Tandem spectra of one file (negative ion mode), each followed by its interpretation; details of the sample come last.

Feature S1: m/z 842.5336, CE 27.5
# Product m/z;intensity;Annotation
91.9743;4253;
168.0445;1398;
229.1969;1100;C17H25-
283.2428;5264;
327.2325;10000;
446.3047;1188;
464.3154;3154;
467.1100;634;
774.5448;754;
782.6282;3806;
Annotation?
A weak lead: PE O-40:7, C45H78NO7P, [M-H+HCOONa]-. This ion alone may not settle the call. Elutes at 11.8 min.

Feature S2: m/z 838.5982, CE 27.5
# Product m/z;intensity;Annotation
76.0823;361;
91.9726;956;
154.8971;355;
259.2434;936;C19H31-
303.2333;10000;C20H31O2-
430.3702;542;C28H48NO2-
492.3452;1726;C25H51NO6P-
760.6954;483;
837.0576;439;
Best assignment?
Likely formula C46H84NO7P ([M+HCOO]-, ion C47H85NO9P-). Class: Glycerophospholipids. Elutes at 11.9 min.

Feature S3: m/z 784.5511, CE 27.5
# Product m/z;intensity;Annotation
60.0673;211;
91.9715;548;
91.9777;1461;
279.2022;513;
279.2330;10000;C18H31O2-
281.2479;260;
302.8625;245;
511.3661;278;
522.3190;439;C25H49NO8P-
726.8538;270;
Which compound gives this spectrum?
Tentatively CCCCCC=CCC=CCCCCCCCC(=O)OC(COC(=O)CCCCCCCCCCCCCCC)COP(=O)(O)OCCNC(=O)CCC or a related isomer (C43H80NO9P, [M-H]-). Elutes at 11.9 min.
Candidates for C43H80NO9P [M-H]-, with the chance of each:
CCCCCC=CCC=CCCCCCCCC(=O)OC(COC(=O)CCCCCCCCCCCCCCC)COP(=O)(O)OCCNC(=O)CCC (0.06)
CCCCCC=CCC=CCCCCCCCC(=O)OC(COC(C)=O)COP(=O)(O)OCCNC(=O)CCCCCCCCCCCCCCCCC (0.06)
CCCCCC=CCC=CCCCCCCCC(=O)OCC(COP(=O)(O)OCCNC(=O)CCCCCCCCCCCCCCCCC)OC(C)=O (0.04)
something else (0.84)

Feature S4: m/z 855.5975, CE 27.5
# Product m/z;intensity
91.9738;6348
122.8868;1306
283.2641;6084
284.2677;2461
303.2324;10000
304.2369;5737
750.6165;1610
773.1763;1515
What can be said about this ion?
Probably PC 38:4, C46H84NO8P, as [M+HCOO]-. The selected precursor is its M+1 isotope peak. Elutes at 11.9 min.

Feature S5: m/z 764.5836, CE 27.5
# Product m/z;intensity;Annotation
91.9715;220;
91.9777;437;
255.2055;290;
255.2332;10000;C16H31O2-
448.3208;272;
466.3287;772;C23H49NO6P-
704.5646;897;C39H79NO7P- loss of C2H4O2
What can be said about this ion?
Likely formula C40H82NO7P ([M+HCOO]-, ion C41H83NO9P-). Class: Glycerophospholipids. Elutes at 12.0 min.

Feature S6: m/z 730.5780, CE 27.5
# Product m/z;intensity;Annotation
91.9715;410;
91.9767;1185;
241.9984;355;
255.2334;10000;C16H31O2-
281.2490;701;C18H33O2-
492.3484;672;C25H51NO6P-
Identity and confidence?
Likely formula C41H82NO7P ([M-H]-, ion C41H81NO7P-). Class: Glycerophospholipids. Elutes at 12.0 min.

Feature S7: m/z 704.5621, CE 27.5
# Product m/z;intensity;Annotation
77.9966;555;
91.9778;2047;
255.2335;10000;C16H31O2-
336.7152;732;
362.1090;675;
Annotation?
A weak lead: PE O-34:0, C39H80NO7P, [M-H]-. Elutes at 12.0 min.

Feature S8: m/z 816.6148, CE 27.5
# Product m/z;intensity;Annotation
91.9721;2177;
91.9779;2751;
99.0680;964;
107.9677;955;
110.0249;996;C5H4NO2-
155.9388;907;
281.2493;10000;C18H33O2-
367.3300;1182;
Which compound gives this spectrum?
Likely formula C44H86NO7P ([M+HCOO]-, ion C45H87NO9P-). This scan alone may not settle the call. Elutes at 12.2 min.

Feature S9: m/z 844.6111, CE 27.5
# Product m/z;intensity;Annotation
91.9724;914;
229.1982;1262;C17H25-
279.2332;5674;C18H31O2-
283.2424;4783;C21H31-
293.2497;2305;C19H33O2-
297.2820;1203;C19H37O2-
327.2330;10000;
448.3211;1060;
466.3297;3586;C23H49NO6P-
776.5653;1216;
Best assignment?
Likely formula C45H86NO8P ([M+HCOO]-, ion C46H87NO10P-). Class: Glycerophospholipids. This scan alone may not settle the call. The spectrum may be mixed. Elutes at 12.2 min.

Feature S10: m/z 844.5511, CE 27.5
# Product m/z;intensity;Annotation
91.9729;616;
279.2332;10000;
283.2417;2021;
293.2487;1010;
297.2799;2961;C19H37O2-
327.2332;3770;
448.3206;494;
466.3314;1556;
776.5634;792;
784.5856;779;
Best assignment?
Probably PE O-40:6, C45H80NO7P, as [M-H+HCOONa]-. This ion alone may not settle the call. Elutes at 12.3 min.

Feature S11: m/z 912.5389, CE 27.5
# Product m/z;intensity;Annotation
91.9740;3442;
112.9871;4927;C4HO4-
283.2432;5293;C21H31-
327.2329;10000;
448.3210;1781;
466.3306;3401;
567.5375;878;C36H71O4-
739.6484;896;
757.7338;875;
776.5609;4749;
Identity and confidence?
Probably PC 42:11;O, C50H78NO9P, as [M+HCOO]-. Elutes at 12.3 min.

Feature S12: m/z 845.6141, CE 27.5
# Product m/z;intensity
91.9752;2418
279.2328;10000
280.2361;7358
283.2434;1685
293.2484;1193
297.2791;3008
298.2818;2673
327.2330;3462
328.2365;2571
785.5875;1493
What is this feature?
Ion formula probably C46H87NO10P-. The spectrum may be mixed. Elutes at 12.3 min.

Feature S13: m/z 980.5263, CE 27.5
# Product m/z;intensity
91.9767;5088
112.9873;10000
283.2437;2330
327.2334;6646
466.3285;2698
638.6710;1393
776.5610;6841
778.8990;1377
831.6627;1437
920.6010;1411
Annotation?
Ion formula probably C52H80NNaO13P-. This ion alone may not settle the call. Elutes at 12.3 min.

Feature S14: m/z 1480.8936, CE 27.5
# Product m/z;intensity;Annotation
113.0258;884;C5H5O3-
154.0522;789;C7H8NO3-
158.0468;2070;C6H8NO4-
218.0676;768;C8H12NO6-
262.0931;1029;C10H16NO7-
306.0832;10000;C11H16NO9-
646.6137;860;
970.7208;1328;
1173.8020;2566;
1480.8903;9526;C73H130N3O27- (precursor)
What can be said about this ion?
Ion formula probably C73H130N3O27-. Elutes at 12.4 min.

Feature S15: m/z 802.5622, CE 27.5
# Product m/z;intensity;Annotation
91.9753;1694;
156.9966;448;
182.8168;421;
222.2814;428;
255.2338;1340;C16H31O2-
279.2327;2639;C18H31O2-
281.2486;10000;C18H33O2-
283.2644;3804;C18H35O2-
295.2552;464;
802.5617;495;C43H81NO10P- (precursor)
What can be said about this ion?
Likely formula C42H80NO8P ([M+HCOO]-, ion C43H81NO10P-). Class: Glycerophospholipids. Elutes at 12.4 min.

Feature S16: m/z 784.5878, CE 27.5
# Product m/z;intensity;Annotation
66.9281;315;
91.9722;731;
91.9781;679;
140.0515;307;
195.8513;355;
279.2331;10000;C18H31O2-
297.2796;2854;C19H37O2-
312.2220;363;
336.1263;315;
522.3562;394;
What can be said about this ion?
Likely formula C44H84NO8P ([M-H]-, ion C44H83NO8P-). Elutes at 12.4 min.

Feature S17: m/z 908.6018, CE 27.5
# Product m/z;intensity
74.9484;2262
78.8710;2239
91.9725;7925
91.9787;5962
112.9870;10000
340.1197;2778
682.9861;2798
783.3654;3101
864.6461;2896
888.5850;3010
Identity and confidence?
Ion formula probably C48H88NNaO11P-. This ion alone may not settle the call. Much of the strong signal is not assigned to this ion. Elutes at 12.4 min.

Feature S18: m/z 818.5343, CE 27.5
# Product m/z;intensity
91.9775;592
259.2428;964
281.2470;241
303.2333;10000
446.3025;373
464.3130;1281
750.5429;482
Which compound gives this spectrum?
Probably PE O-38:5, C43H78NO7P, as [M-H+HCOONa]-. This ion alone may not settle the call. Elutes at 12.5 min.

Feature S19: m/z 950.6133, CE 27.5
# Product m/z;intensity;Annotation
91.9742;9067;
112.9872;10000;C4HO4-
227.0401;1958;C6H11O9-
314.9777;2052;
492.9360;2219;
758.0649;1976;
830.9270;2277;
What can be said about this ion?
A weak lead: PS 44:6, C50H86NO10P, [M+CH3COO]-. Elutes at 12.5 min.

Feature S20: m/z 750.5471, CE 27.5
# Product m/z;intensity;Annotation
89.8813;654;
91.9737;5532;
93.1138;742;
259.2440;1500;C19H31-
303.2325;10000;C20H31O2-
464.3170;2593;C23H47NO6P-
553.6431;893;
574.1111;1011;
What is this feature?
Likely formula C43H78NO7P ([M-H]-, ion C43H77NO7P-). Class: Glycerophospholipids. Elutes at 12.7 min.

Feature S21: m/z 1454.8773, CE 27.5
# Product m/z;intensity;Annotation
101.0256;1112;C4H5O3-
113.0258;822;C5H5O3-
143.0363;823;C6H7O4-
158.0470;2291;C6H8NO4-
218.0681;816;C8H12NO6-
262.0931;914;C10H16NO7-
306.0832;10000;C11H16NO9-
944.7048;1125;
1147.7847;2576;
1454.8734;9170;C71H128N3O27- (precursor)
Which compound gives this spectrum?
Ion formula probably C71H128N3O27-. Elutes at 12.7 min.

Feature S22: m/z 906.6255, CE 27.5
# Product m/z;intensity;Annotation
91.9741;9189;
99.8773;1808;
132.9034;2007;
283.2429;4299;C21H31-
311.2963;8857;C20H39O2-
327.2356;10000;C22H31O2-
501.1803;2135;
525.7906;2018;
536.3731;2798;
562.1658;2277;
Annotation?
A weak lead: PC 42:6, C50H88NO8P, [M+HCOO]-. Elutes at 12.7 min.

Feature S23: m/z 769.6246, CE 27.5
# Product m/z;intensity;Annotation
78.9594;2369;O3P-
91.9774;5234;
168.0440;6924;C4H11NO4P-
243.9541;1527;
306.7636;1382;
307.2145;1321;
513.9647;1411;
599.3472;1544;
769.6236;10000;C44H86N2O6P- (precursor)
Annotation?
A weak lead: SM 39:2;O2, C44H87N2O6P, [M-H]-. Elutes at 12.7 min.

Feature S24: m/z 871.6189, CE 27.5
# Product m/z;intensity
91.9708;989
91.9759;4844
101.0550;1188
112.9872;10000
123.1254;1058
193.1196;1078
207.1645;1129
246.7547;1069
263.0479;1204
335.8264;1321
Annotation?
Ion formula probably C48H89NO10P-. Elutes at 12.7 min.

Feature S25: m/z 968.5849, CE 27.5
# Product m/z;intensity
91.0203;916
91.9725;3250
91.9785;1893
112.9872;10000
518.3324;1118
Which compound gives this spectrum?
Ion formula probably C49H86F3NO12P-. This ion alone may not settle the call. Elutes at 12.7 min.

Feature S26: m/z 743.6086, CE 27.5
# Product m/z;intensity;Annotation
78.9598;1871;O3P-
91.9716;1578;
91.9777;3916;
101.1263;790;
168.0439;6855;C4H11NO4P-
199.7776;721;
213.2616;742;
272.0619;623;
280.2377;778;
743.6086;10000;C42H84N2O6P- (precursor)
What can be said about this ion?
A weak lead: SM 37:1;O2, C42H85N2O6P, [M-H]-. Elutes at 12.8 min.

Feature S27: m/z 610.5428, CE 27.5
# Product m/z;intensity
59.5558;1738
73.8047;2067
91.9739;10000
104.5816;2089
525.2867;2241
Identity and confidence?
Ion formula probably C37H72NO5-. This scan alone may not settle the call. Elutes at 12.8 min.

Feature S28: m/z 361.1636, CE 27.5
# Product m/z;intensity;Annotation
89.8897;670;
91.9731;815;
91.9779;1089;
164.0229;688;
221.1553;7549;C14H21O2-
236.1061;10000;
288.0846;754;
293.1761;2094;
314.9300;715;
358.4138;723;
Best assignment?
Likely formula C17H26O4 ([M-H+HCOONa]-, ion C18H26NaO6-). This ion alone may not settle the call. Elutes at 12.8 min.

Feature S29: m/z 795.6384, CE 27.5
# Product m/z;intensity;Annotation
78.9595;3850;O3P-
91.9720;834;
91.9785;1008;
168.0442;10000;C4H11NO4P-
240.7365;272;
279.2314;401;
280.2354;630;
331.2635;369;
472.4348;241;
795.6389;8877;C46H88N2O6P- (precursor)
Annotation?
Probably SM 41:3;O2, C46H89N2O6P, as [M-H]-. Elutes at 12.9 min.

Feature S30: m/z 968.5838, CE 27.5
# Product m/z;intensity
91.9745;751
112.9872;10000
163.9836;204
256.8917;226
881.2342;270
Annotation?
Ion formula probably C49H86F3NO12P-. This ion alone may not settle the call. Elutes at 13.1 min.

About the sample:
Sample origin: Mus musculus
Mass spectrometer: Thermo Q Exactive Orbitrap
Treatment: vehicle
Material: blood plasma
Medium: control diet
Run details: sample source: Plasma; diet: ctrl; chromatography: Reversed phase; Thermo Acclaim C30 (150 x 2.1mm,3um)
Dataset: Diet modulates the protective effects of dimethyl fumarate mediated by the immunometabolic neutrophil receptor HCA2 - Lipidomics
